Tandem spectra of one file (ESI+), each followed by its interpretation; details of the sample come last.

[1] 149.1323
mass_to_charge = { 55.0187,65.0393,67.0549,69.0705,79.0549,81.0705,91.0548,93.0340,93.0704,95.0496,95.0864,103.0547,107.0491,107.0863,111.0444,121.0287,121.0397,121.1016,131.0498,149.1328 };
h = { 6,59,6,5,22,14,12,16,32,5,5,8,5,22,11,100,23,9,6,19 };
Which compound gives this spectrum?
The ion is C11H17+. Estimated probability 1.00. RT = 12 s.
Annotated peaks: 65.0393: C5H5+ | 67.0549: C5H7+ | 69.0705: C5H9+ | 79.0549: C6H7+ | 81.0705: C6H9+ | 91.0548: C7H7+ | 93.0704: C7H9+ | 95.0864: C7H11+ | 107.0863: C8H11+ | 121.1016: C9H13+ | 149.1328: C11H17+ precursor

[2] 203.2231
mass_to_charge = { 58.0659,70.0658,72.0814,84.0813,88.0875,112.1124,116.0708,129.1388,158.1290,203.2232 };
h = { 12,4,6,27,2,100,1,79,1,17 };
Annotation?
The ion is C10H27N4+. Likely class: Organonitrogen compounds. Estimated probability 1.00. RT = 16 s.
Annotated peaks: 58.0659: C3H8N+ | 70.0658: C4H8N+ | 72.0814: C4H10N+ | 84.0813: C5H10N+ | 129.1388: C7H17N2+ | 203.2232: C10H27N4+ precursor

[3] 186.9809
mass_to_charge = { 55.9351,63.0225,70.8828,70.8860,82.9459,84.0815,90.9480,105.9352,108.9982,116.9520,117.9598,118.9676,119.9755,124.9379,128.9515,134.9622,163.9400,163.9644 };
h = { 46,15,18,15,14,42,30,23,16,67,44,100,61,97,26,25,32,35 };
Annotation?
Likely inorganic or metal-containing ion. Estimated probability 0.80. RT = 15 s

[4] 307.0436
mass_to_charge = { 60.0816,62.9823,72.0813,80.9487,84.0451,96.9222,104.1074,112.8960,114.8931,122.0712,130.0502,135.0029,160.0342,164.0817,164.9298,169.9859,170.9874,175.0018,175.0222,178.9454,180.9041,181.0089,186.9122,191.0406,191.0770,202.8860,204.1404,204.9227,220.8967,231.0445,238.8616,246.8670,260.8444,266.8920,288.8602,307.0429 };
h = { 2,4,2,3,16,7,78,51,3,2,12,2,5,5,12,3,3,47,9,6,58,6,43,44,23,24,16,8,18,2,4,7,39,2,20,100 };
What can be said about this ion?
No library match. Formula: undetermined. Precursor loses C5H8O4 to 175.0018. By mass alone: 130.0502 C5H8NO3+, 104.1074 C5H14NO+, 84.0451 C4H6NO+. RT = 17 s

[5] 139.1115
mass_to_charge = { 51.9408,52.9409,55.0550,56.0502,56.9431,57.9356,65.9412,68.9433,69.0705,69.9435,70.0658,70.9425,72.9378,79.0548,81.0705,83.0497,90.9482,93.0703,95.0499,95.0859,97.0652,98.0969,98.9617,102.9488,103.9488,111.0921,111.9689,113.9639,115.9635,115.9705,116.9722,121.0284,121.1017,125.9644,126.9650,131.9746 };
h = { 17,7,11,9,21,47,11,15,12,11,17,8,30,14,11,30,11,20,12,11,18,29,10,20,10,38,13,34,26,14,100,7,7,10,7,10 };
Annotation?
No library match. Formula: undetermined. Precursor loses C3H6 to 97.0652, C2H6O to 93.0703, C4H8 to 83.0497. By mass alone: 121.1017 C9H13+, 111.0921 C6H11N2+, 98.0969 C6H12N+, 97.0652 C6H9O+, 95.0859 C7H11+, 95.0499 C6H7O+, 93.0703 C7H9+, 83.0497 C5H7O+, 81.0705 C6H9+, 79.0548 C6H7+, 70.0658 C4H8N+, 69.0705 C5H9+, 55.0550 C4H7+. RT = 14 s

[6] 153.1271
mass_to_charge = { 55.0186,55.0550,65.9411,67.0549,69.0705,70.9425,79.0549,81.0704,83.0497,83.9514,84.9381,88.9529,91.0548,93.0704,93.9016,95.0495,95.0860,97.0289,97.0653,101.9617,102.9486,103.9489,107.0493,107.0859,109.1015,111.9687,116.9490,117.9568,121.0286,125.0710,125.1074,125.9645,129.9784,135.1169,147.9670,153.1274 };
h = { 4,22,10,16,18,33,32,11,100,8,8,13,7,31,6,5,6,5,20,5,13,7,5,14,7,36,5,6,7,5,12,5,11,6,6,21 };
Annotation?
[M+H]+ of C10H16O; a weak lead is 2,4-Decadienal, CCCCCC=CC=CC=O or something close to it. Estimated probability 0.54. RT = 13 s.
Ranked candidates for C10H16O [M+H]+: 2,4-Decadienal, CCCCCC=CC=CC=O 0.54 | dec-1-en-4-yn-3-ol, C=CC(O)C#CCCCCC 0.07 | other 0.39
Annotated peaks: 55.0186: C3H3O+ | 55.0550: C4H7+ | 67.0549: C5H7+ | 69.0705: C5H9+ | 79.0549: C6H7+ | 81.0704: C6H9+ | 83.0497: C5H7O+ | 91.0548: C7H7+ | 93.0704: C7H9+ | 95.0495: C6H7O+ | 95.0860: C7H11+ | 97.0653: C6H9O+ | 107.0859: C8H11+ | 109.1015: C8H13+ | 135.1169: C10H15+ | 153.1274: C10H17O+ precursor

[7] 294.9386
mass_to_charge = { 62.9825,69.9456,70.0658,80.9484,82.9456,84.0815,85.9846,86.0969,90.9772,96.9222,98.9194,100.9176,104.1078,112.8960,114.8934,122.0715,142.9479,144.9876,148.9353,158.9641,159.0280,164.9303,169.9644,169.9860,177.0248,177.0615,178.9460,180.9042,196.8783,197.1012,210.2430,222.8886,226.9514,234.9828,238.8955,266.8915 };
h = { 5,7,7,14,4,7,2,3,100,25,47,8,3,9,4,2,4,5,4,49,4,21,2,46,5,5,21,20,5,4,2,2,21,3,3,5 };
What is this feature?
Likely inorganic or metal-containing ion. Estimated probability 0.80. RT = 15 s

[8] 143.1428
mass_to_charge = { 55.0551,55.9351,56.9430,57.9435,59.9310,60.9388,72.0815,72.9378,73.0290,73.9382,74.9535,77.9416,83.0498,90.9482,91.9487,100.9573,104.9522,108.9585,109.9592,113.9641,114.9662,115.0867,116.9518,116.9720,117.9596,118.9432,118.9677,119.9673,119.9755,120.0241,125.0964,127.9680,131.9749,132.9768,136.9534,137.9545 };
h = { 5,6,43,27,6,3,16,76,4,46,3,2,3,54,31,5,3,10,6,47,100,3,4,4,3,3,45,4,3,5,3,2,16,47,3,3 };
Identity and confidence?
Likely inorganic or metal-containing ion. Estimated probability 0.80. RT = 13 s

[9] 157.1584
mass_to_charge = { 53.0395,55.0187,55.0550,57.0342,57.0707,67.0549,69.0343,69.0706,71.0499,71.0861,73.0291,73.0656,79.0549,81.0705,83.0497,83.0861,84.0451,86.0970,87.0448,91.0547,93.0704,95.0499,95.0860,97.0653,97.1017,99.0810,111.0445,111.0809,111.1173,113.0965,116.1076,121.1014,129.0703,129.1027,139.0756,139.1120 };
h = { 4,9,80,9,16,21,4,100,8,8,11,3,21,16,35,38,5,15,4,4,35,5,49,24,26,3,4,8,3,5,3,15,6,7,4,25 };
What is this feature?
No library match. Formula: undetermined. By mass alone: 97.1017 C7H13+, 86.0970 C5H12N+, 83.0861 C6H11+, 71.0861 C5H11+, 71.0499 C4H7O+, 69.0706 C5H9+, 57.0707 C4H9+, 57.0342 C3H5O+, 55.0550 C4H7+. RT = 12 s

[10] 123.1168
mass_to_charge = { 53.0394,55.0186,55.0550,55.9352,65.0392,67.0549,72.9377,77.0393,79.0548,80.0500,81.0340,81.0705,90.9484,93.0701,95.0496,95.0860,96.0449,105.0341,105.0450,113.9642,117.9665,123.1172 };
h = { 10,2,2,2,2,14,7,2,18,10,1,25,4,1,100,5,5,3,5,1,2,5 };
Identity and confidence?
The ion is C9H15+. RT = 13 s

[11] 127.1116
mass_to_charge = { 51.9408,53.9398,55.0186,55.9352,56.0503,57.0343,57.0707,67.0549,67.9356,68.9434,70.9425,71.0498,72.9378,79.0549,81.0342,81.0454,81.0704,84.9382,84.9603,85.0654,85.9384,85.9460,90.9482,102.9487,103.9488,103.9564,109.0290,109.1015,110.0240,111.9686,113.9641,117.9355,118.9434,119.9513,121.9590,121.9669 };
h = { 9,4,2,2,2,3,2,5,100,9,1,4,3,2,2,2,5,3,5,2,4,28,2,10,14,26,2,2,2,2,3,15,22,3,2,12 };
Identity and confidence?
Tentative composition C8H15O+. Some main peaks are unassigned, so the spectrum may be mixed. RT = 13 s

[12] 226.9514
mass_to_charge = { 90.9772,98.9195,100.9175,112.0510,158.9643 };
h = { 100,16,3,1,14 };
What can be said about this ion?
Likely salt cluster ion: C3HO4F3Na3+. Estimated probability 0.97. RT = 16 s

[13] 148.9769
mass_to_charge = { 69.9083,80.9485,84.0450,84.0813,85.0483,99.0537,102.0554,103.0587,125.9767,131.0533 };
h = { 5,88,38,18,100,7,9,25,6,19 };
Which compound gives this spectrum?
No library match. Formula: undetermined. RT = 15 s

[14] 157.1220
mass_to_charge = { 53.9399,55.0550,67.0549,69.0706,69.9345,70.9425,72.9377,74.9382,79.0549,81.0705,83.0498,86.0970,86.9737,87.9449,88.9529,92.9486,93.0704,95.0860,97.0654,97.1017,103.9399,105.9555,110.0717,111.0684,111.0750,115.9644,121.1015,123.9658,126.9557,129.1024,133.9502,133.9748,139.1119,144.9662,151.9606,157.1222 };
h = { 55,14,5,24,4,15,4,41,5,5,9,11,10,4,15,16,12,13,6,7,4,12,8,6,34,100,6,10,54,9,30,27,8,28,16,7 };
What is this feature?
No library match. Formula: undetermined. By mass alone: 110.0717 C5H8N3+, 97.1017 C7H13+, 97.0654 C6H9O+, 95.0860 C7H11+, 86.0970 C5H12N+, 83.0498 C5H7O+, 81.0705 C6H9+, 69.0706 C5H9+, 67.0549 C5H7+, 55.0550 C4H7+. RT = 14 s

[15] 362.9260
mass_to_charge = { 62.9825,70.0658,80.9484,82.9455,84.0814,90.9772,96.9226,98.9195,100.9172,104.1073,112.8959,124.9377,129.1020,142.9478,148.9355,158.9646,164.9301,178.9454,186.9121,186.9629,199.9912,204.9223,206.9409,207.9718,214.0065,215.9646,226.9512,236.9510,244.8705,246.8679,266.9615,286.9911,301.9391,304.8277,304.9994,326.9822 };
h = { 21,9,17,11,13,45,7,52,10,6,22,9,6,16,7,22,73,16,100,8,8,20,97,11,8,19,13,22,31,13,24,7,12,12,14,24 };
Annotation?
Likely inorganic or metal-containing ion. Estimated probability 0.80. RT = 15 s

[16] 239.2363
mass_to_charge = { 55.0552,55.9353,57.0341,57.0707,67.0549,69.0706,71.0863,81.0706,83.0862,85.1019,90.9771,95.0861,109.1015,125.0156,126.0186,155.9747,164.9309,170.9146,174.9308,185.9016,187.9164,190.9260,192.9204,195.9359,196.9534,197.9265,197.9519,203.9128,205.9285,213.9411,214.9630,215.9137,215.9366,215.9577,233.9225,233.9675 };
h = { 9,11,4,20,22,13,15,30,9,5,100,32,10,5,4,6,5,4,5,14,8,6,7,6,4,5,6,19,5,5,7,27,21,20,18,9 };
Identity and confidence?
The ion is C16H31O+. Some main peaks are unassigned, so the spectrum may be mixed. RT = 14 s

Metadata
Source: Mus musculus
MS platform: Q Exactive Plus
Study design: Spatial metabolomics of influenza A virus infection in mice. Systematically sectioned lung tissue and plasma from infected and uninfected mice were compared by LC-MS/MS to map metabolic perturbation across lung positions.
Sample metadata: extract: methanol-water then dichloromethane-methanol; treatment: influenza A virus infection; material: lung tissue; method: C8 reverse phase, positive polarity, ddMS2, Q Exactive Plus; latitude and longitude as deposited: 35.19 N, 97.44 W; health: influenza
Project: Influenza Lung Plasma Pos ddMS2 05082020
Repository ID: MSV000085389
